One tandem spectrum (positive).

MsmsSpectrum(SpectrumId="F1", SelectedIonMz=306.1554, ms2=[(306.153, 107, "precursor"), (303.101, 83), (230.069, 260), (229.072, 777, "C10H13O6+ (C3H11NO lost)"), (221.103, 74, "C9H17O6+ (C4H7NO lost)"), (201.079, 87), (187.061, 78, "C8H11O5+ (C5H13NO2 lost)"), (185.042, 97), (184.032, 134), (183.092, 81), (183.028, 1000), (175.071, 81), (174.024, 78), (170.065, 87, "C4H12NO6+ (C9H12O lost)"), (157.138, 101), (157.050, 273, "C7H9O4+ (C6H15NO3 lost)"), (157.015, 267), (156.040, 180), (155.034, 767, "C7H7O4+ (C6H17NO3 lost)"), (139.041, 76), (139.003, 178), (133.051, 99), (126.953, 89), (113.075, 93), (113.024, 155, "C5H5O3+ (C8H19NO4 lost)"), (111.043, 419, "C6H7O2+ (C7H17NO5 lost)"), (111.006, 213), (87.045, 103)])
Result: Ion formula probably C13H24NO7+. A better scan would help confirm this. (p = 0.84). Retention time: 0.8 min.

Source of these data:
Species: Mus musculus
Instrument: impact
Material: feces
Genotype: ApoE knockout
Title: ApoE-Knockout Mice Hypoxia Antibiotics
Repository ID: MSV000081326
